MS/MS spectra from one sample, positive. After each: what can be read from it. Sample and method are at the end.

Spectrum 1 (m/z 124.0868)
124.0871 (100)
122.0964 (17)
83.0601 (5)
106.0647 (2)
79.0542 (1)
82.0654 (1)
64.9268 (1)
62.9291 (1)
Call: Best ion formula, uncertain: C6H10N3+. It comes off at 1248 s.

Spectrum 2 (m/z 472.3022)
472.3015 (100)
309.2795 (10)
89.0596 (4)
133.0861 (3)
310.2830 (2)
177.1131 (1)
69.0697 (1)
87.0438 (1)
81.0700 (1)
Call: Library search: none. Candidate ion formulas, none certain: C23H42N3O7+ (100% of fragment height). Fragments with one fitting formula: 89.0596 C4H9O2+, 87.0438 C4H7O2+, 69.0697 C5H9+. It comes off at 1201 s.

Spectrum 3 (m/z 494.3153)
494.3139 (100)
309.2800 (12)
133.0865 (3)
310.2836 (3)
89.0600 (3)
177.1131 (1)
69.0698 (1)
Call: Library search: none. Candidate ion formulas, none certain: C27H44NO7+ (100% of fragment height). Fragments with one fitting formula: 89.0600 C4H9O2+. It comes off at 1198 s.

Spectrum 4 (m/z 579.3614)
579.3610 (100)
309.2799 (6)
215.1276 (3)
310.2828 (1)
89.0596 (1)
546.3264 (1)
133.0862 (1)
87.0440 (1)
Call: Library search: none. No confident formula. Fragments with one fitting formula: 89.0596 C4H9O2+, 87.0440 C4H7O2+. It comes off at 1214 s.

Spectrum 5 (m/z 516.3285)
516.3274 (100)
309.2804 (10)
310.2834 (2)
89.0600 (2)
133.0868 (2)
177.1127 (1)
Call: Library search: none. Candidate ion formulas, none certain: C25H46N3O8+ (100% of fragment height). Fragments with one fitting formula: 89.0600 C4H9O2+. It comes off at 1200 s.

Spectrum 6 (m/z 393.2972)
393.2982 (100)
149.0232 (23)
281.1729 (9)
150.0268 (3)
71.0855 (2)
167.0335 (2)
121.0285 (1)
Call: Likely formula C22H42O4 ([M+Na]+, ion C22H42NaO4+). It comes off at 1242 s.

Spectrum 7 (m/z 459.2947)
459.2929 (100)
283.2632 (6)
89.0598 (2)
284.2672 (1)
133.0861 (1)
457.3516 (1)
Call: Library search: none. No confident formula. Precursor loses C6H8O6 to 283.2632. Fragments with one fitting formula: 89.0598 C4H9O2+. It comes off at 1187 s.

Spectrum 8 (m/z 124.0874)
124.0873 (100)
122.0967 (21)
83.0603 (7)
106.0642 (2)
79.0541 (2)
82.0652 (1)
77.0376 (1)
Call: Best ion formula, uncertain: C6H10N3+. It comes off at 1208 s.

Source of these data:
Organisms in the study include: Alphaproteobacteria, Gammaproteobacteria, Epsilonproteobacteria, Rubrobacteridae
Mass spectrometer: maXis
Sample metadata: method: C18 reversed phase, positive ESI, maXis QToF; material: bacterial cells; extract: acetone extract of biomass
Study: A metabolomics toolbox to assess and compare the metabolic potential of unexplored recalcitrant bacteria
